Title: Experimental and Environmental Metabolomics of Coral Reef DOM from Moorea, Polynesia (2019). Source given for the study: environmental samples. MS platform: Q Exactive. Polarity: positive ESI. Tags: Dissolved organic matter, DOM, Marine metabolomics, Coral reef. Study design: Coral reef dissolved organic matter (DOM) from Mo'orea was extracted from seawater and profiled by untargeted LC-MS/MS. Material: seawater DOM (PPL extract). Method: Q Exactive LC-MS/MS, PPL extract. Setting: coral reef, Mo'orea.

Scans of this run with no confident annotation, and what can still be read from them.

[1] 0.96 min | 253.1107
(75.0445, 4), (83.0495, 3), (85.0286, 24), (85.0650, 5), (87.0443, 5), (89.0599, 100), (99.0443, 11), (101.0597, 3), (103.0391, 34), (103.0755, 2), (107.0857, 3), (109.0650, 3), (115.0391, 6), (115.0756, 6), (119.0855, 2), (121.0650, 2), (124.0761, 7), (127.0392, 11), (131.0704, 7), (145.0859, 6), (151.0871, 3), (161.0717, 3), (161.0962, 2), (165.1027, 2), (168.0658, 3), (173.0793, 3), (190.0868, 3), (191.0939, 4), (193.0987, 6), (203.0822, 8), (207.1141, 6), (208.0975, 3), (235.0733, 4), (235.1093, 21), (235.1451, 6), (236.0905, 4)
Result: By mass alone: 145.0859 C7H13O3+, 131.0704 C6H11O3+, 124.0761 C7H10NO+, 115.0756 C6H11O2+, 103.0391 C4H7O3+, 89.0599 C4H9O2+, 85.0650 C5H9O+. Commonly read as 89.0599 (polyethylene glycol unit), though other structures fit. Formula candidates: C10H21O5S+ (score 0.12, explains 67%).

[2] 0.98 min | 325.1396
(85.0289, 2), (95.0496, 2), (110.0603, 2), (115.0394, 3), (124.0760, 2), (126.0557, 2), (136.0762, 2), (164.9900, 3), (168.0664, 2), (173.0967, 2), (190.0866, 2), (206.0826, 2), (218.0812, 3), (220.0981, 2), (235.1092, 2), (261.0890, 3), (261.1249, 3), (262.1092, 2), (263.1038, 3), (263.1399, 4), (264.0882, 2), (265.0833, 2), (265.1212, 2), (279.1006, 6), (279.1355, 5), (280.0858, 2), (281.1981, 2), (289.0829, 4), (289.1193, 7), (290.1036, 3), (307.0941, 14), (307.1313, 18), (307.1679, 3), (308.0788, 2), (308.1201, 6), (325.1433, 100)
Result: Losses from the precursor: H2O + NH3 to 290.1036, 2 H2O to 289.1193. By mass alone: 136.0762 C8H10NO+, 124.0760 C7H10NO+, 115.0394 C5H7O3+, 110.0603 C6H8NO+, 95.0496 C6H7O+, 85.0289 C4H5O2+.

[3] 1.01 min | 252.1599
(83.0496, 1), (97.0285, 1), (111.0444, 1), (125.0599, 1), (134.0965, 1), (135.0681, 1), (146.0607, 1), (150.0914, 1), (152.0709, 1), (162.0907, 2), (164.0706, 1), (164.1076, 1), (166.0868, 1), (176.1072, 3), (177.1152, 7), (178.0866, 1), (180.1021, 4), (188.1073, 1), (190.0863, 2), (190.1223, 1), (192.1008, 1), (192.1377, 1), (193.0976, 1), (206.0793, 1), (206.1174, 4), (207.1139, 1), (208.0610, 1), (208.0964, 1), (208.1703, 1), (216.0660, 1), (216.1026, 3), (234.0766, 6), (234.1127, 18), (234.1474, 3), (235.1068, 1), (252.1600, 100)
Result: The ion is C14H22NO3+. Another ion of the same compound would help confirm this.

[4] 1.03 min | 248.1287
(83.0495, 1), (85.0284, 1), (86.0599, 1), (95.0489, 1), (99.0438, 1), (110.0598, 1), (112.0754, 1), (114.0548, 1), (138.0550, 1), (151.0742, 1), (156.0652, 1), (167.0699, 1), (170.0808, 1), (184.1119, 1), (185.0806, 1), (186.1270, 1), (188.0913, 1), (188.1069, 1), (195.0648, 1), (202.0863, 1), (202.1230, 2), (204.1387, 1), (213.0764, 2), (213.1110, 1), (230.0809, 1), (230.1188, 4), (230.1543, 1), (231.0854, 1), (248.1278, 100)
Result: Best ion formula, uncertain: C14H18NO3+. A better scan would help confirm this. Estimated probability 0.88.
Peak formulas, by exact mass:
- 83.0495: C5H7O+ (loss of C9H11NO2)
- 85.0284: C4H5O2+ (loss of C10H13NO)
- 86.0599: C4H8NO+ (loss of C10H10O2)
- 95.0489: C6H7O+ (loss of C8H11NO2)
- 99.0438: C5H7O2+ (loss of C9H11NO)
- 110.0598: C6H8NO+ (loss of C8H10O2)
- 112.0754: C6H10NO+ (loss of C8H8O2)
- 114.0548: C5H8NO2+ (loss of C9H10O)
- 138.0550: C7H8NO2+ (loss of C7H10O)
- 156.0652: C7H10NO3+ (loss of C7H8)
- 167.0699: C9H11O3+ (loss of C5H7N)
- 170.0808: C8H12NO3+ (loss of C6H6)
- 184.1119: C13H14N+ (loss of CH2O2 + H2O)
- 188.1069: C12H14NO+ (loss of C2H4O2)
- 202.0863: C12H12NO2+ (loss of C2H6O)
- 202.1230: C13H16NO+ (loss of CH2O2)
- 204.1387: C13H18NO+ (loss of CO2)
- 230.1188: C14H16NO2+ (loss of H2O)
- 248.1278: precursor

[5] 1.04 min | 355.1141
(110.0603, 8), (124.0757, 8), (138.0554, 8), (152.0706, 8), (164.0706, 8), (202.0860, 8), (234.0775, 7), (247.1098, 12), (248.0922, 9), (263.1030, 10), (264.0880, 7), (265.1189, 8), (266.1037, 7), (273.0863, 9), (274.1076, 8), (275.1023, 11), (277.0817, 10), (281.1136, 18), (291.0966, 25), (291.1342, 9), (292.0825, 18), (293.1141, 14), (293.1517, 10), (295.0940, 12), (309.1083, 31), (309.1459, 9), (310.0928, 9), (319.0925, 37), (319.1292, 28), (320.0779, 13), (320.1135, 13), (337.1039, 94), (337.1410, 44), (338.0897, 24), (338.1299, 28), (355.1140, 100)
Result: Likely formula C15H18N2O8 ([M+H]+, ion C15H19N2O8+). Estimated probability 0.86.
Peak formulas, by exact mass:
- 110.0603: C6H8NO+
- 124.0757: C7H10NO+
- 138.0554: C7H8NO2+
- 152.0706: C8H10NO2+
- 164.0706: C9H10NO2+ (loss of C6H9NO6)
- 202.0860: C12H12NO2+ (loss of C3H7NO6)
- 248.0922: C13H14NO4+ (loss of C2H5NO4)
- 263.1030: C13H15N2O4+ (loss of C2H4O4)
- 264.0880: C13H14NO5+ (loss of C2H5NO3)
- 265.1189: C13H17N2O4+ (loss of C2H2O4)
- 266.1037: C13H16NO5+ (loss of C2H3NO3)
- 275.1023: C14H15N2O4+ (loss of CH4O4)
- 277.0817: C13H13N2O5+ (loss of C2H6O3)
- 281.1136: C13H17N2O5+ (loss of C2H2O3)
- 292.0825: C14H14NO6+ (loss of CH5NO2)
- 293.1141: C14H17N2O5+ (loss of CH2O3)
- 309.1083: C14H17N2O6+ (loss of CH2O2)
- 310.0928: C14H16NO7+ (loss of CH3NO)
- 319.0925: C15H15N2O6+ (loss of 2 H2O)
- 320.0779: C15H14NO7+ (loss of H2O + NH3)
- 337.1039: C15H17N2O7+ (loss of H2O)
- 355.1140: precursor

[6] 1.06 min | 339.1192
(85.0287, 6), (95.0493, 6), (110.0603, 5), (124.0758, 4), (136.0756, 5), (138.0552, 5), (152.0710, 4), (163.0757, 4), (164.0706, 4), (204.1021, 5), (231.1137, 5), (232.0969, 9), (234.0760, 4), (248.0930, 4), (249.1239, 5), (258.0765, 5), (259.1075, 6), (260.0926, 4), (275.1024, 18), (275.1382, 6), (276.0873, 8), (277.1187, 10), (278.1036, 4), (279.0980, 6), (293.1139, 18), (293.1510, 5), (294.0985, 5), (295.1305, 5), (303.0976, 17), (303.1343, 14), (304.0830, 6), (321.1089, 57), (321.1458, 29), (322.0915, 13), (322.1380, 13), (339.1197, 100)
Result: Likely formula C15H18N2O7 ([M+H]+, ion C15H19N2O7+). Estimated probability 0.87.
Peak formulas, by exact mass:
- 85.0287: C4H5O2+
- 95.0493: C6H7O+
- 110.0603: C6H8NO+
- 124.0758: C7H10NO+
- 136.0756: C8H10NO+
- 138.0552: C7H8NO2+
- 152.0710: C8H10NO2+ (loss of C7H9NO5)
- 163.0757: C10H11O2+ (loss of C5H8N2O5)
- 164.0706: C9H10NO2+ (loss of C6H9NO5)
- 204.1021: C12H14NO2+ (loss of C3H5NO5)
- 231.1137: C13H15N2O2+ (loss of C2H4O5)
- 232.0969: C13H14NO3+ (loss of C2H5NO4)
- 234.0760: C12H12NO4+ (loss of C3H7NO3)
- 248.0930: C13H14NO4+ (loss of C2H5NO3)
- 249.1239: C13H17N2O3+ (loss of C2H2O4)
- 258.0765: C14H12NO4+ (loss of CH7NO3)
- 259.1075: C14H15N2O3+ (loss of CH4O4)
- 260.0926: C14H14NO4+ (loss of CH5NO3)
- 275.1024: C14H15N2O4+ (loss of CH2O2 + H2O)
- 276.0873: C14H14NO5+ (loss of CH5NO2)
- 277.1187: C14H17N2O4+ (loss of CH2O3)
- 278.1036: C14H16NO5+ (loss of CH3NO2)
- 279.0980: C13H15N2O5+ (loss of C2H4O2)
- 293.1139: C14H17N2O5+ (loss of CH2O2)
- 294.0985: C14H16NO6+ (loss of CH3NO)
- 303.0976: C15H15N2O5+ (loss of 2 H2O)
- 304.0830: C15H14NO6+ (loss of H2O + NH3)
- 321.1089: C15H17N2O6+ (loss of H2O)
- 339.1197: precursor

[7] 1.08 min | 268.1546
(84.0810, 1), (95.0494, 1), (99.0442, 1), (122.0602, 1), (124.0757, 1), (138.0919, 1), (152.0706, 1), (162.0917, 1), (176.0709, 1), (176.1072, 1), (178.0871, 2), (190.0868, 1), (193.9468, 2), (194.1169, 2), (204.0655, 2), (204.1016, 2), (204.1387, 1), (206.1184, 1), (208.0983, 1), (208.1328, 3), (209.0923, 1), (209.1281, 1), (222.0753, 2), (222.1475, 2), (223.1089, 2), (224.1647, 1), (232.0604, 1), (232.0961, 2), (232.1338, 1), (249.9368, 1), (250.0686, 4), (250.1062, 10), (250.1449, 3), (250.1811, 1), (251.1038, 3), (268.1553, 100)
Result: The ion is C14H22NO4+. A better scan would help confirm this.

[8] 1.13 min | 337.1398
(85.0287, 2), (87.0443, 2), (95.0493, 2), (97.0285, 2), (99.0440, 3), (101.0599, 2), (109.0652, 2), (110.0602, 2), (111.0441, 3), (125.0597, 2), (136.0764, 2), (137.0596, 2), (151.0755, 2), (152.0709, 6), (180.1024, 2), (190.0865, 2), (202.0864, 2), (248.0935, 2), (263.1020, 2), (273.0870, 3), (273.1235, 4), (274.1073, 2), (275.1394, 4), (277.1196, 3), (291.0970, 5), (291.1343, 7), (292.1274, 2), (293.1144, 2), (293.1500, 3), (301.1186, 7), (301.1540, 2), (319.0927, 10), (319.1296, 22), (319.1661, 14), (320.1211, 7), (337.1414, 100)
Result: Best ion formula, uncertain: C16H21N2O6+. A better scan would help confirm this. Estimated probability 0.71.
Peak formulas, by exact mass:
- 85.0287: C4H5O2+
- 87.0443: C4H7O2+
- 95.0493: C6H7O+
- 97.0285: C5H5O2+
- 99.0440: C5H7O2+
- 101.0599: C5H9O2+
- 109.0652: C7H9O+
- 110.0602: C6H8NO+
- 111.0441: C6H7O2+
- 125.0597: C7H9O2+
- 136.0764: C8H10NO+
- 137.0596: C8H9O2+
- 151.0755: C9H11O2+ (loss of C7H10N2O4)
- 152.0709: C8H10NO2+ (loss of C8H11NO4)
- 180.1024: C10H14NO2+ (loss of C6H7NO4)
- 190.0865: C11H12NO2+ (loss of C5H9NO4)
- 202.0864: C12H12NO2+ (loss of C4H9NO4)
- 273.0870: C14H13N2O4+ (loss of C2H8O2)
- 273.1235: C15H17N2O3+ (loss of CH2O2 + H2O)
- 274.1073: C15H16NO4+ (loss of CH5NO2)
- 275.1394: C15H19N2O3+ (loss of CH2O3)
- 277.1196: C14H17N2O4+ (loss of C2H4O2)
- 291.1343: C15H19N2O4+ (loss of CH2O2)
- 293.1144: C14H17N2O5+ (loss of C2H4O)
- 293.1500: C15H21N2O4+ (loss of CO2)
- 301.1186: C16H17N2O4+ (loss of 2 H2O)
- 319.1296: C16H19N2O5+ (loss of H2O)
- 337.1414: precursor

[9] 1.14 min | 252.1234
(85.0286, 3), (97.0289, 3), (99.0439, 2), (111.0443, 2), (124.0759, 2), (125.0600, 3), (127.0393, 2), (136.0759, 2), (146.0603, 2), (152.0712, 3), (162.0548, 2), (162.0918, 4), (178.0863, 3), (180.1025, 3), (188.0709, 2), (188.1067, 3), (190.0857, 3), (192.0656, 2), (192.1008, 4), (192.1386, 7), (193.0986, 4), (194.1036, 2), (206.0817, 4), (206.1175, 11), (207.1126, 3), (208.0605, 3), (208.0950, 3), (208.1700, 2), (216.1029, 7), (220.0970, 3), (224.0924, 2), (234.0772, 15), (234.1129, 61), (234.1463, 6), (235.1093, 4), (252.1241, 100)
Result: Likely formula C13H17NO4 ([M+H]+, ion C13H18NO4+). Estimated probability 0.84.
Peak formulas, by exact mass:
- 85.0286: C4H5O2+ (loss of C9H13NO2)
- 97.0289: C5H5O2+ (loss of C8H13NO2)
- 125.0600: C7H9O2+ (loss of C6H9NO2)
- 136.0759: C8H10NO+ (loss of C5H8O3)
- 152.0712: C8H10NO2+ (loss of C5H8O2)
- 162.0918: C10H12NO+ (loss of C3H6O3)
- 178.0863: C10H12NO2+ (loss of C3H6O2)
- 180.1025: C10H14NO2+ (loss of C3H4O2)
- 188.1067: C12H14NO+ (loss of CH2O2 + H2O)
- 190.0857: C11H12NO2+ (loss of C2H6O2)
- 206.0817: C11H12NO3+ (loss of C2H6O)
- 206.1175: C12H16NO2+ (loss of CH2O2)
- 208.0605: C10H10NO4+ (loss of C3H8)
- 216.1029: C13H14NO2+ (loss of 2 H2O)
- 220.0970: C12H14NO3+ (loss of CH4O)
- 234.1129: C13H16NO3+ (loss of H2O)
- 252.1241: precursor

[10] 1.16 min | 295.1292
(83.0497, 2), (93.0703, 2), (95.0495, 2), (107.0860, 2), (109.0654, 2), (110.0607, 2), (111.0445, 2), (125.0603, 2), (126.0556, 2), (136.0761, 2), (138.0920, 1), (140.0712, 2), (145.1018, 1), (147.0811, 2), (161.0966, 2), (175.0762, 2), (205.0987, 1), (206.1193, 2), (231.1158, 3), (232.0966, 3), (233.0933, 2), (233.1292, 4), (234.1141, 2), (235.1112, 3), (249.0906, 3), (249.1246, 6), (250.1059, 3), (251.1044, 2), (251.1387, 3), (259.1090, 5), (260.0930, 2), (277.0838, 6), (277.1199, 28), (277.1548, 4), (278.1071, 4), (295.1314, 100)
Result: Losses from the precursor: H2O to 277.1199, 2 H2O to 259.1090, CO2 to 251.1387, CH2O2 to 249.1246. By mass alone: 145.1018 C11H13+, 140.0712 C7H10NO2+, 136.0761 C8H10NO+, 126.0556 C6H8NO2+, 125.0603 C7H9O2+, 111.0445 C6H7O2+, 110.0607 C6H8NO+, 109.0654 C7H9O+, 107.0860 C8H11+, 95.0495 C6H7O+, 93.0703 C7H9+, 83.0497 C5H7O+.

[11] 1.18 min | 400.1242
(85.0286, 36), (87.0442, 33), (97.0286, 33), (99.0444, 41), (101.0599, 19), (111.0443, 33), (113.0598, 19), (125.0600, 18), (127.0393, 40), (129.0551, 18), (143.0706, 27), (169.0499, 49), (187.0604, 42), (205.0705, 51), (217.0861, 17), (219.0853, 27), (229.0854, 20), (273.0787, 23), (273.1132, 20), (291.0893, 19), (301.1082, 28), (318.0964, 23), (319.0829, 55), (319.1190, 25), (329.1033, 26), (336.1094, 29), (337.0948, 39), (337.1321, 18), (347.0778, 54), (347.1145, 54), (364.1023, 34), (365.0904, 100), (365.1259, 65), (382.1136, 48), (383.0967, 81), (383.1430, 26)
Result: Best ion formula, uncertain: C17H22NO10+. Estimated probability 0.76.
Peak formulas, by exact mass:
- 85.0286: C4H5O2+
- 87.0442: C4H7O2+
- 97.0286: C5H5O2+
- 99.0444: C5H7O2+
- 101.0599: C5H9O2+
- 111.0443: C6H7O2+
- 113.0598: C6H9O2+
- 125.0600: C7H9O2+
- 127.0393: C6H7O3+
- 129.0551: C6H9O3+
- 143.0706: C7H11O3+
- 169.0499: C8H9O4+
- 187.0604: C8H11O5+
- 205.0705: C8H13O6+ (loss of C9H9NO4)
- 217.0861: C13H13O3+ (loss of C4H9NO7)
- 229.0854: C14H13O3+ (loss of C3H9NO7)
- 273.1132: C16H17O4+ (loss of CH5NO6)
- 364.1023: C17H18NO8+ (loss of 2 H2O)
- 382.1136: C17H20NO9+ (loss of H2O)
- 383.0967: C17H19O10+ (loss of NH3)

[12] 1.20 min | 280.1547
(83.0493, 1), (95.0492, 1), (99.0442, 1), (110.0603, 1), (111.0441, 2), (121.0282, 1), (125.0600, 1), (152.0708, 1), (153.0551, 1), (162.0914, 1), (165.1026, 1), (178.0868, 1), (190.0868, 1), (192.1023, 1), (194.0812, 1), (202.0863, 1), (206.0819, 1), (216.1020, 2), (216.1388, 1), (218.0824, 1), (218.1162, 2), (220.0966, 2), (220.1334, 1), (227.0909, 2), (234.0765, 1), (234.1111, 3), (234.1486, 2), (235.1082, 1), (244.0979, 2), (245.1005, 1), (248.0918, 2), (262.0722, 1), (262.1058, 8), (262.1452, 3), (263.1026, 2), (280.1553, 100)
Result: Best ion formula, uncertain: C15H22NO4+.

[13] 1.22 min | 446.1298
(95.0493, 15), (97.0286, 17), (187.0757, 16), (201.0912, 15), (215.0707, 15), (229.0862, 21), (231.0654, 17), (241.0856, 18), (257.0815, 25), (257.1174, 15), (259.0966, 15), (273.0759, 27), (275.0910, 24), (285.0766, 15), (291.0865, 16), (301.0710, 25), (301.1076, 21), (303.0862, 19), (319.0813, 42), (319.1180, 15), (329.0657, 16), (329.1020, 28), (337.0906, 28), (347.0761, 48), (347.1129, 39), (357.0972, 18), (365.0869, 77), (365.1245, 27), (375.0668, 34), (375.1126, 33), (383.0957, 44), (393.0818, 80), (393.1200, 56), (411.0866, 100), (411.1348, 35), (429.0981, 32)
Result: Best ion formula, uncertain: C18H24NO12+. Estimated probability 0.64.
Peak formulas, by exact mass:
- 95.0493: C6H7O+
- 97.0286: C5H5O2+
- 187.0757: C12H11O2+
- 201.0912: C13H13O2+
- 215.0707: C13H11O3+
- 229.0862: C14H13O3+
- 231.0654: C13H11O4+
- 241.0856: C15H13O3+
- 257.0815: C15H13O4+ (loss of C3H11NO8)
- 257.1174: C16H17O3+ (loss of C2H7NO9)
- 259.0966: C15H15O4+ (loss of C3H9NO8)
- 273.0759: C15H13O5+ (loss of C3H11NO7)
- 275.0910: C15H15O5+ (loss of C3H9NO7)
- 285.0766: C16H13O5+ (loss of C2H11NO7)
- 291.0865: C15H15O6+ (loss of C3H9NO6)
- 301.0710: C16H13O6+ (loss of C2H11NO6)
- 301.1076: C17H17O5+ (loss of CH7NO7)
- 303.0862: C16H15O6+ (loss of C2H9NO6)
- 319.0813: C16H15O7+ (loss of C2H9NO5)
- 319.1180: C17H19O6+ (loss of CH5NO6)
- 329.0657: C17H13O7+ (loss of CH11NO5)
- 347.0761: C17H15O8+ (loss of CH9NO4)
- 365.0869: C17H17O9+ (loss of CH7NO3)
- 393.0818: C18H17O10+ (loss of 2 H2O + NH3)

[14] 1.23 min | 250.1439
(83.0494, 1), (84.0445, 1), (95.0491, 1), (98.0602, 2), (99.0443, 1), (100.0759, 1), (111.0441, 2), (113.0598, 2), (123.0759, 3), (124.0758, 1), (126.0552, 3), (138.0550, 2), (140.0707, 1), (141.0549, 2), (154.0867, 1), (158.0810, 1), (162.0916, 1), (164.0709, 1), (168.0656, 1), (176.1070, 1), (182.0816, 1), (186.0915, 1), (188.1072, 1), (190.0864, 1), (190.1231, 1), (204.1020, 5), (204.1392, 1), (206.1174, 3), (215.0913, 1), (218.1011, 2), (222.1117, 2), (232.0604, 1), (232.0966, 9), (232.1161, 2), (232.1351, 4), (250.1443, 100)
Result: Best ion formula, uncertain: C14H20NO3+. Estimated probability 0.82.
Peak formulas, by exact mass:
- 83.0494: C5H7O+ (loss of C9H13NO2)
- 84.0445: C4H6NO+ (loss of C10H14O2)
- 95.0491: C6H7O+ (loss of C8H13NO2)
- 98.0602: C5H8NO+ (loss of C9H12O2)
- 99.0443: C5H7O2+ (loss of C9H13NO)
- 100.0759: C5H10NO+ (loss of C9H10O2)
- 111.0441: C6H7O2+ (loss of C8H13NO)
- 113.0598: C6H9O2+ (loss of C8H11NO)
- 124.0758: C7H10NO+ (loss of C7H10O2)
- 126.0552: C6H8NO2+ (loss of C8H12O)
- 138.0550: C7H8NO2+ (loss of C7H12O)
- 140.0707: C7H10NO2+ (loss of C7H10O)
- 141.0549: C7H9O3+ (loss of C7H11N)
- 154.0867: C8H12NO2+ (loss of C6H8O)
- 158.0810: C7H12NO3+ (loss of C7H8)
- 162.0916: C10H12NO+ (loss of C4H8O2)
- 164.0709: C9H10NO2+ (loss of C5H10O)
- 168.0656: C8H10NO3+ (loss of C6H10)
- 176.1070: C11H14NO+ (loss of C3H6O2)
- 182.0816: C9H12NO3+ (loss of C5H8)
- 186.0915: C12H12NO+ (loss of C2H8O2)
- 188.1072: C12H14NO+ (loss of C2H6O2)
- 190.0864: C11H12NO2+ (loss of C3H8O)
- 190.1231: C12H16NO+ (loss of C2H4O2)
- 204.1020: C12H14NO2+ (loss of C2H6O)
- 204.1392: C13H18NO+ (loss of CH2O2)
- 206.1174: C12H16NO2+ (loss of C2H4O)
- 250.1443: precursor

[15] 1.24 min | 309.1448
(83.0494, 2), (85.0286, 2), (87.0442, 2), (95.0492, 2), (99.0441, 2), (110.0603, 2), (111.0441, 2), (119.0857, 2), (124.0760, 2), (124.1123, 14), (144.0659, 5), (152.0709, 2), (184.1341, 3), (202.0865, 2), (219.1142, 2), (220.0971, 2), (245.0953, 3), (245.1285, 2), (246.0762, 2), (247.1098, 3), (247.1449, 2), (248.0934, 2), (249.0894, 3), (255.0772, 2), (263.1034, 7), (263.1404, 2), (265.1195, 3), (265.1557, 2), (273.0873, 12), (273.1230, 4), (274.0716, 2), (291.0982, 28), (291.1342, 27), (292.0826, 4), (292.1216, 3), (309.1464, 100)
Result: The ion is C15H21N2O5+. A better scan would help confirm this. Estimated probability 0.96.
Peak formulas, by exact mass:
- 83.0494: C5H7O+
- 85.0286: C4H5O2+
- 87.0442: C4H7O2+
- 95.0492: C6H7O+
- 99.0441: C5H7O2+
- 110.0603: C6H8NO+ (loss of C9H13NO4)
- 111.0441: C6H7O2+ (loss of C9H14N2O3)
- 119.0857: C9H11+ (loss of C6H10N2O5)
- 124.0760: C7H10NO+ (loss of C8H11NO4)
- 124.1123: C8H14N+ (loss of C7H7NO5)
- 144.0659: C6H10NO3+ (loss of C9H11NO2)
- 152.0709: C8H10NO2+ (loss of C7H11NO3)
- 184.1341: C10H18NO2+ (loss of C5H3NO3)
- 202.0865: C12H12NO2+ (loss of C3H9NO3)
- 220.0971: C12H14NO3+ (loss of C3H7NO2)
- 245.1285: C14H17N2O2+ (loss of CH2O2 + H2O)
- 246.0762: C13H12NO4+ (loss of C2H9NO)
- 247.1449: C14H19N2O2+ (loss of CH2O3)
- 263.1034: C13H15N2O4+ (loss of C2H6O)
- 265.1195: C13H17N2O4+ (loss of C2H4O)
- 265.1557: C14H21N2O3+ (loss of CO2)
- 273.1230: C15H17N2O3+ (loss of 2 H2O)
- 291.1342: C15H19N2O4+ (loss of H2O)
- 309.1464: precursor

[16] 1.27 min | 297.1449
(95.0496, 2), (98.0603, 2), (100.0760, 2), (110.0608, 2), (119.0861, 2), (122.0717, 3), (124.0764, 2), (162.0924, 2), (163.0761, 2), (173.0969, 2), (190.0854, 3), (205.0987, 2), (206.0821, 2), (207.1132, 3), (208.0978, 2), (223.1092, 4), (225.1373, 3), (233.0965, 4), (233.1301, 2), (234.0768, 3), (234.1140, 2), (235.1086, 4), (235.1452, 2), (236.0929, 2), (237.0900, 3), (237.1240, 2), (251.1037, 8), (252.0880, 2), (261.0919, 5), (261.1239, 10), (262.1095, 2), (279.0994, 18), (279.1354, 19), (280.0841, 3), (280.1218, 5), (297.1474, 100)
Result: Losses from the precursor: H2O to 279.1354, 2 H2O to 261.1239, C2H7N to 252.0880, C2H6O to 251.1037. By mass alone: 122.0717 C6H8N3+, 119.0861 C9H11+, 100.0760 C5H10NO+, 98.0603 C5H8NO+, 95.0496 C6H7O+.
